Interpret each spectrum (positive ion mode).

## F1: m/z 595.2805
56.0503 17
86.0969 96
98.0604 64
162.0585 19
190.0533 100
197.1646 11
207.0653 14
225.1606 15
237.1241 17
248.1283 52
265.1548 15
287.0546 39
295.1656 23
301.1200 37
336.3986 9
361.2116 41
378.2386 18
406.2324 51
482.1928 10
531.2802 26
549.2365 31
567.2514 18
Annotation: Candidate ion formulas, none certain: C36H39N2O6+ (90% of fragment height). Precursor loses C2H4 to 567.2514. Low-mass fragments fit 98.0604 C5H8NO+, 86.0969 C5H12N+, 56.0503 C3H6N+. Often a marker: 86.0969 (leucine or isoleucine immonium); isomers are possible. It comes off at 4.9 min.

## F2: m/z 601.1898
78.9673 1
167.0318 1 C6H8NaO4+
232.0704 11 C11H13NaO4+•
233.0788 5 C11H14NaO4+
246.2976 1
247.0595 1 C13H11O5+
310.7119 1
336.3532 1
336.3869 1
345.7616 1
347.0809 1 C10H19O13+
359.2094 1
383.0112 1
391.0991 14 C17H20NaO9+
533.2715 2
570.1695 2 C27H31NaO12+•
571.1747 1
601.1891 100 C28H34NaO13+ precursor
Annotation: Tentative composition C28H34NaO13+. This scan alone may not settle the call. (p = 0.81). It comes off at 4.9 min.

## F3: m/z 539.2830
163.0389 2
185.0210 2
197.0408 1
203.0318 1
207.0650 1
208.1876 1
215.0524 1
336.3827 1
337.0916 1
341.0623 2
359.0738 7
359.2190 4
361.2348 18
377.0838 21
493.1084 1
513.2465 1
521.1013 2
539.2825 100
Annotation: Composition C26H44NaO10+; not identified further. This scan alone may not settle the call. It comes off at 5.0 min.

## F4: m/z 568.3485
81.0704 8 C6H9+
85.0289 7 C4H5O2+
95.0860 8 C7H11+
105.0186 4 C3H5O4+
109.1014 7 C8H13+
121.1013 5 C9H13+
123.1170 6 C9H15+
127.0391 12 C6H7O3+
135.1169 9 C10H15+
145.0495 8 C6H9O4+
149.1326 7 C11H17+
159.0288 5 C6H7O5+
163.1478 5 C12H19+
175.1481 6 C13H19+
177.1637 5 C13H21+
189.1636 6 C14H21+
203.1795 7 C15H23+
231.0494 6 C9H11O7+
285.2575 33 C21H33+
287.2734 7 C21H35+
302.2841 6 C21H36N+
568.3478 100 C30H50NO9+ precursor
Annotation: Tentative composition C30H50NO9+. (p = 0.81). It comes off at 5.0 min.

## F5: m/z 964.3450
133.0648 4
161.0596 26 C10H9O2+
175.0388 10 C10H7O3+
193.0860 23 C11H13O3+
207.0651 100 C11H11O4+
351.1071 6 C17H19O8+
369.1174 8 C17H21O9+
Annotation: Tentative composition C45H58NO22+. Another ion of the same compound would help confirm this. (p = 0.58). It comes off at 5.0 min.

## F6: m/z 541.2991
61.0891 1
63.9561 1
118.1378 1
138.9323 1
164.1608 1
203.0537 1 C6H12NaO6+
207.0656 3 C11H11O4+
208.0689 4
361.2344 13 C20H34NaO4+
363.2501 22 C20H36NaO4+
541.2982 100 C26H46NaO10+ precursor
Annotation: C26H46NaO10+; most likely C26H46O10 as [M+Na]+. No structure assigned. (p = 0.77). It comes off at 5.0 min.

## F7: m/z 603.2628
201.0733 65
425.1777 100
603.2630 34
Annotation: Tentative composition C28H43O14+. This scan alone may not settle the call. It comes off at 5.1 min.

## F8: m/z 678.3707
81.0705 28 C6H9+
83.0498 45 C5H7O+
85.0653 13 C5H9O+
95.0859 14 C7H11+
105.0703 14 C8H9+
107.0860 23 C8H11+
109.1013 15 C8H13+
119.0859 18 C9H11+
121.1013 14 C9H13+
125.0963 100 C8H13O+
133.1017 12 C10H13+
145.0497 10 C6H9O4+
147.1171 13 C11H15+
149.1322 23 C11H17+
159.1167 29 C12H15+
161.1324 64 C12H17+
177.1273 41 C12H17O+
187.1481 10 C14H19+
207.1383 14 C13H19O2+
249.1849 27 C16H25O2+
283.2066 27 C20H27O+
301.2161 61 C20H29O2+
Annotation: C32H56NO14+; most likely C32H52O14 as [M+NH4]+. No structure assigned. This scan alone may not settle the call. (p = 0.77). It comes off at 5.1 min.
Structure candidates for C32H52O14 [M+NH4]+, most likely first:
0.17 CC1(C(=O)OC2OC(COC3OC(CO)C(O)C(O)C3O)C(O)C(O)C2O)CCCC2(C)C3CCC4CC3(CCC12)CC4(O)CO
0.05 CC1(C(=O)OC2OC(CO)C(O)C(O)C2OC2OC(CO)C(O)C(O)C2O)CCCC2(C)C3CCC4CC3(CCC12)CC4(O)CO (in silico)
0.03 CC1(C(=O)OC2OC(CO)C(O)C(O)C2O)CCCC2(C)C3CCC4CC3(CCC12)CC4(CO)OC1OC(CO)C(O)C(O)C1O
0.75 none of these

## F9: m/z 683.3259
325.2132 4 C20H30NaO2+
327.2291 20 C20H32NaO2+
503.2623 4 C26H40NaO8+
505.2767 39 C26H42NaO8+
683.3242 100 C32H52NaO14+ precursor
Annotation: C32H52NaO14+; most likely C32H52O14 as [M+Na]+. No structure assigned. Class: Prenol lipids. (p = 0.83). It comes off at 5.1 min.

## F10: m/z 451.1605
83.0860 9 C6H11+
97.0287 3
111.0806 11 C7H11O+
129.0912 25 C7H13O2+
179.0338 100 C9H7O4+
255.1229 5 C13H19O5+
301.1172 5
360.1303 5
Annotation: Tentative composition C22H27O10+. (p = 0.78). It comes off at 5.2 min.

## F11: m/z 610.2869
127.0391 5 C6H7O3+
211.1488 4
229.1587 100 C16H21O+
247.1691 28 C16H23O2+
309.1848 19 C21H25O2+
327.1950 53 C21H27O3+
345.2057 18 C21H29O4+
593.2662 3
Annotation: Tentative composition C30H44NO12+. This scan alone may not settle the call. (p = 0.87). It comes off at 5.2 min.

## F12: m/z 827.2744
118.9066 4
147.0447 5 C9H7O2+
205.0481 11 C9H10NaO4+
232.0706 10 C11H13NaO4+•
233.7430 4
249.0719 9
282.8105 4
335.2766 5
391.1017 5
459.1618 25 C22H28NaO9+
581.5980 4
584.7275 4
587.1740 35
601.1898 31
650.2229 4 C31H38O15+•
827.2720 100 C39H48NaO18+ precursor
Annotation: C39H48NaO18+; most likely C39H48O18 as [M+Na]+. No structure assigned. This scan alone may not settle the call. (p = 0.89). It comes off at 5.2 min.

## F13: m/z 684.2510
175.0392 5 C10H7O3+
207.0651 100 C11H11O4+
328.2331 3
506.2805 12
Annotation: Tentative composition C31H42NO16+. (p = 0.51). It comes off at 5.2 min.

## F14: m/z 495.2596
51.0411 6
81.0706 7 C6H9+
85.0289 20 C4H5O2+
116.0988 7
127.0394 9 C6H7O3+
197.1317 14 C15H17+
199.1479 38 C15H19+
237.1638 11 C18H21+
240.1073 7
279.1741 11
297.1848 38 C20H25O2+
315.1952 100 C20H27O3+
333.2063 55 C20H29O4+
336.4061 16
400.1214 8
Annotation: C26H39O9+; most likely C26H38O9 as [M+H]+. No structure assigned. (p = 0.71). It comes off at 5.2 min.

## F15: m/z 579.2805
81.0342 2 C5H5O+
85.0290 6 C4H5O2+
97.0290 2 C5H5O2+
105.0185 3 C3H5O4+
109.0289 3 C6H5O2+
127.0390 10 C6H7O3+
137.0962 3 C9H13O+
145.0500 3 C6H9O4+
153.0914 3 C9H13O2+
157.1010 3 C12H13+
159.0286 3 C6H7O5+
183.1169 3 C14H15+
187.0603 3 C8H11O5+
209.1325 2 C16H17+
211.1477 12 C16H19+
251.1785 2 C19H23+
277.1948 3 C21H25+
295.2062 12 C21H27O+
313.2159 33 C21H29O2+
331.2267 24 C21H31O3+
535.2908 21 C29H43O9+ (loss of CO2)
579.2794 100 C30H43O11+ precursor
Annotation: C30H43O11+; most likely C30H42O11 as [M+H]+. No structure assigned. Class: Steroids and steroid derivatives. (p = 0.74). It comes off at 5.2 min.

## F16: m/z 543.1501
163.0389 100 C9H7O3+
175.0391 16 C10H7O3+
207.0651 81 C11H11O4+
319.0804 9 C16H15O7+
363.1071 22 C18H19O8+
363.2499 3
365.2660 3
543.1486 5 C27H27O12+ precursor
Annotation: Tentatively 5-O-caffeoyl-4-O-sinapoylquinic acid, COc1cc(C=CC(=O)OC2C(O)CC(O)(C(=O)O)CC2OC(=O)C=Cc2ccc(O)c(O)c2)cc(OC)c1O (C27H28O13, [M+H-H2O]+). (p = 0.65). It comes off at 5.3 min.
Structure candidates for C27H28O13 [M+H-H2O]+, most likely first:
0.65 5-O-caffeoyl-4-O-sinapoylquinic acid, COc1cc(C=CC(=O)OC2C(O)CC(O)(C(=O)O)CC2OC(=O)C=Cc2ccc(O)c(O)c2)cc(OC)c1O
0.05 COc1cc(C=CC(=O)OC2(C(=O)O)CC(O)C(O)C(OC(=O)C=Cc3ccc(O)c(O)c3)C2)cc(OC)c1O
0.04 COc1cc(C=CC(=O)OC2CC(O)(C(=O)O)CC(O)C2OC(=O)C=Cc2ccc(O)c(O)c2)cc(OC)c1O (in silico)
0.03 COc1cc(C=CC(=O)OC2CC(O)(C(=O)O)CC(OC(=O)C=Cc3ccc(O)c(O)c3)C2O)cc(OC)c1O (in silico)
0.23 none of these

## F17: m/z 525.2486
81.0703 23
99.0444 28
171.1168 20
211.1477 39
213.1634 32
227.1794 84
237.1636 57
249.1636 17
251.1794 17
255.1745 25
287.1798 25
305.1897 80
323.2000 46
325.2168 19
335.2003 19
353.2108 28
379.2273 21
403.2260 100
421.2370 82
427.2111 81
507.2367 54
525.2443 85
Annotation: Candidate ion formulas, none certain: C30H37O8+ (100% of fragment height). If C30H37O8+: fragments: 507.2367 C30H35O7+, 427.2111 C25H31O6+, 421.2370 C27H33O4+, 403.2260 C27H31O3+, 379.2273 C25H31O3+, 353.2108 C23H29O3+, 335.2003 C23H27O2+, 325.2168 C22H29O2+, 323.2000 C22H27O2+, 305.1897 C22H25O+, 287.1798 C22H23+, 255.1745 C18H23O+, 251.1794 C19H23+, 249.1636 C19H21+, 237.1636 C18H21+, 227.1794 C17H23+, 213.1634 C16H21+, 211.1477 C16H19+, 171.1168 C13H15+, 99.0444 C5H7O2+, 81.0703 C6H9+. Precursor loses H2O to 507.2367. It comes off at 5.3 min.

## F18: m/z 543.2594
163.0389 100 C9H7O3+
171.1169 13 C13H15+
175.0385 17 C10H7O3+
207.0651 83 C11H11O4+
213.1636 30 C16H21+
225.1636 50 C17H21+
227.1795 26 C17H23+
251.1793 17 C19H23+
305.1902 31 C22H25O+
323.1999 35 C22H27O2+
337.2158 40 C23H29O2+
341.2129 22 C22H29O3+
363.1068 23 C18H19O8+
367.2269 14 C24H31O3+
379.2267 14 C25H31O3+
403.2274 28 C27H31O3+
421.2366 34 C27H33O4+
427.2119 30 C25H31O6+
439.2473 43 C27H35O5+
445.2216 96 C25H33O7+ (loss of C5H6O2)
507.2379 20 C30H35O7+ (loss of 2 H2O)
525.2476 32 C30H37O8+ (loss of H2O)
Annotation: Tentative composition C30H39O9+. Another ion of the same compound would help confirm this. (p = 0.77). It comes off at 5.3 min.

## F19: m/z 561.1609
147.0441 4 C9H7O2+
163.0388 10 C9H7O3+
175.0390 24 C10H7O3+
207.0651 100 C11H11O4+
213.1638 6 C16H21+
215.1791 8 C16H23+
225.1648 5 C17H21+
227.1792 5 C17H23+
295.2057 8
323.2010 4
397.2382 4
421.2374 11
439.2462 5
445.2219 12
463.2321 35
525.2459 4
543.2548 5
Annotation: C27H29O13+; most likely C27H28O13 as [M+H]+. No structure assigned. (p = 0.85). It comes off at 5.3 min.
Structure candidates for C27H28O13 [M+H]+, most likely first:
0.30 5-O-caffeoyl-4-O-sinapoylquinic acid, COc1cc(C=CC(=O)OC2C(O)CC(O)(C(=O)O)CC2OC(=O)C=Cc2ccc(O)c(O)c2)cc(OC)c1O
0.17 COc1cc(C=CC(=O)OC2(C(=O)O)CC(O)C(O)C(OC(=O)C=Cc3ccc(O)c(O)c3)C2)cc(OC)c1O
0.04 COc1cc(C=CC(=O)OC2CC(O)(C(=O)O)CC(O)C2OC(=O)C=Cc2ccc(O)c(O)c2)cc(OC)c1O (in silico)
0.49 none of these

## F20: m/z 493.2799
81.0704 5 C6H9+
105.0703 4 C8H9+
131.1482 3
211.1483 9 C16H19+
215.1794 100 C16H23+
233.1891 19 C16H25O+
245.0984 5
295.2058 5
313.2161 9
315.2315 6 C21H31O2+
331.2269 12 C21H31O3+
338.8698 4
493.2826 20 C25H42NaO8+ precursor
Annotation: Tentative composition C25H42NaO8+. This scan alone may not settle the call. (p = 0.58). It comes off at 5.3 min.

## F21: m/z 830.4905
127.0392 15 C6H7O3+
145.0496 45 C6H9O4+
163.0598 11 C6H11O5+
187.1477 13 C14H19+
201.1636 15 C15H21+
203.1790 14 C15H23+
205.1585 39 C14H21O+
229.1586 23 C16H21O+
247.1687 32 C16H23O2+
257.1014 16 C12H17O6+
275.1119 28 C12H19O7+
309.1853 11 C21H25O2+
325.1127 17 C12H21O10+
327.1957 26 C21H27O3+
345.2059 50 C21H29O4+
389.3214 11 C29H41+
407.3304 47 C29H43O+
425.3422 12 C29H45O2+
435.3254 38 C30H43O2+
443.3514 12 C29H47O3+
453.3362 100 C30H45O3+
471.3458 13 C30H47O4+
Annotation: [M+NH4]+ of C42H68O15; a weak lead is 3-Glu-28-Glu-Bayogenin (NMR), CC1(C)CCC2(C(=O)OC3OC(CO)C(O)C(O)C3O)CCC3(C)C(=CCC4C5(C)CC(O)C(OC6OC(CO)C(O)C(O)C6O)C(C)(CO)C5CCC43C)C2C1 or something close to it. Class: Prenol lipids. (p = 0.58). It comes off at 5.3 min.
Structure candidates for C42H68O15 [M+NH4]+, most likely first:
0.30 bayogenin 3-O-cellobioside, CC1(C)CCC2(C(=O)O)CCC3(C)C(=CCC4C5(C)CC(O)C(OC6OC(CO)C(OC7OC(CO)C(O)C(O)C7O)C(O)C6O)C(C)(CO)C5CCC43C)C2C1
0.10 3-Glu-28-Glu-Bayogenin (NMR), CC1(C)CCC2(C(=O)OC3OC(CO)C(O)C(O)C3O)CCC3(C)C(=CCC4C5(C)CC(O)C(OC6OC(CO)C(O)C(O)C6O)C(C)(CO)C5CCC43C)C2C1
0.60 none of these

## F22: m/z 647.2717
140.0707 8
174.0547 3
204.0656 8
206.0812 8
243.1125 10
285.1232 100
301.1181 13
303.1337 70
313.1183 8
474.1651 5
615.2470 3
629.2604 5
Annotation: Tentative composition C33H43O13+. This scan alone may not settle the call. Some main peaks are unassigned, so the spectrum may be mixed. It comes off at 5.4 min.

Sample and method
Organism: Pachypodium succulentum
MS platform: Orbitrap Fusion
Study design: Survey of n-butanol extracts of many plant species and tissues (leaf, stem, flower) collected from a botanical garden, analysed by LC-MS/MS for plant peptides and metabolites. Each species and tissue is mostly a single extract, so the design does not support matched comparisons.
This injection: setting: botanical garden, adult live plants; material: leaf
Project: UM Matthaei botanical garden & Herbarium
Keywords: Plant peptides
Accession: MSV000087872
